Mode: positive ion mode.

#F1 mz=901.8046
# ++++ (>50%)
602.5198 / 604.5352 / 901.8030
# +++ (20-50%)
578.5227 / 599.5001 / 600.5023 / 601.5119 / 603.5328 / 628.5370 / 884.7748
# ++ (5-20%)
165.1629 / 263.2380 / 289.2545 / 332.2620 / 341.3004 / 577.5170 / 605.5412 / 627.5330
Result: Precursor loses NH3 to 884.7748.

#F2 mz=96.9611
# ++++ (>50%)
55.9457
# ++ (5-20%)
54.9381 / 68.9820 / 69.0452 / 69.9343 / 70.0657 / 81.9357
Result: Reads as inorganic or metal-containing ion. Confidence 0.80.

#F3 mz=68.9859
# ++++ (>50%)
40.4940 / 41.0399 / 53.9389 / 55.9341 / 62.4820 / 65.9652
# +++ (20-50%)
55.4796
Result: Reads as inorganic or metal-containing ion. Confidence 0.65.

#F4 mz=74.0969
# ++++ (>50%)
46.0657 [C2H8N+ (loss of C2H4)]
# +++ (20-50%)
44.0500 [C2H6N+ (loss of C2H6)]
# ++ (5-20%)
74.0968 [precursor]
# + (<5%)
45.0577
Result: The ion is C4H12N+. Possibly formed in the source. Confidence 0.98.

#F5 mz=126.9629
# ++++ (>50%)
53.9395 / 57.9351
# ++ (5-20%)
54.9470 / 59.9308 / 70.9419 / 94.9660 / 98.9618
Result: Reads as inorganic or metal-containing ion. Confidence 0.80.

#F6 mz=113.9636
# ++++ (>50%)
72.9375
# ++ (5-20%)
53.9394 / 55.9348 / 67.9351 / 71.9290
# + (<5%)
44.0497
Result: Reads as inorganic or metal-containing ion. Confidence 0.80.

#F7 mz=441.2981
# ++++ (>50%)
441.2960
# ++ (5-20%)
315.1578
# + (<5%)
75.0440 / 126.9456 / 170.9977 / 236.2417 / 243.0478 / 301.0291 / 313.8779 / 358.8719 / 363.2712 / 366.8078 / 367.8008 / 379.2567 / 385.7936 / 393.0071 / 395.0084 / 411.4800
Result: Tentative composition C26H42NaO4+.

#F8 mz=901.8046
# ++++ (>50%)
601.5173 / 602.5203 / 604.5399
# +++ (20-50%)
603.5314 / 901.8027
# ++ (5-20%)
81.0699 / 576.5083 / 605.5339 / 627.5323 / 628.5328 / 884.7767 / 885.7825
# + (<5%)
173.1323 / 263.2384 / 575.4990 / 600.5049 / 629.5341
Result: Precursor loses NH3 to 884.7767. Small ions: 81.0699 C6H9+.

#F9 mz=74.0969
# ++++ (>50%)
46.0655 [C2H8N+ (loss of C2H4)]
# +++ (20-50%)
44.0501 [C2H6N+ (loss of C2H6)]
# ++ (5-20%)
74.0964 [precursor]
# + (<5%)
45.0577
Result: The ion is C4H12N+. Possibly formed in the source. Confidence 0.98.

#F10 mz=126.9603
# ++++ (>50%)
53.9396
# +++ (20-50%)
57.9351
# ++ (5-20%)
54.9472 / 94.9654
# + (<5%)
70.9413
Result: Reads as inorganic or metal-containing ion. Confidence 0.80.

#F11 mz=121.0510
# ++++ (>50%)
94.0399 [C4H4N3+ (loss of HCN)] / 121.0505 [precursor]
# +++ (20-50%)
67.0294 [C3H3N2+ (loss of C2H2N2)]
# + (<5%)
43.0299 / 52.0188 [C3H2N+ (loss of C2H3N3)]
Result: Likely Purine, c1ncc2nc[nH]c2n1 (C5H4N4, [M+H]+). Confidence 0.86.
Ranked candidates for C5H4N4 [M+H]+: Purine, c1ncc2nc[nH]c2n1: 0.86 | something else: 0.14

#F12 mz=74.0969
# ++++ (>50%)
46.0655 [C2H8N+ (loss of C2H4)]
# +++ (20-50%)
44.0500 [C2H6N+ (loss of C2H6)] / 74.0964 [precursor]
# + (<5%)
45.0578
Result: The ion is C4H12N+. Possibly formed in the source. Confidence 0.98.

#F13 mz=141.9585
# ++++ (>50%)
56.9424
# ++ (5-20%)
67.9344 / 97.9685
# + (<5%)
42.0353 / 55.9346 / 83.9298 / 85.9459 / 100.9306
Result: Reads as inorganic or metal-containing ion. Confidence 0.80.

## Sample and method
Source: Homo sapiens
Mass spectrometer: 6545 Q-TOF LC/MS
Study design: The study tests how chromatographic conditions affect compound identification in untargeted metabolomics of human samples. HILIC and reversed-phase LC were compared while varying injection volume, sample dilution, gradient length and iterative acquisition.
Dose: 15 uL injection
Title: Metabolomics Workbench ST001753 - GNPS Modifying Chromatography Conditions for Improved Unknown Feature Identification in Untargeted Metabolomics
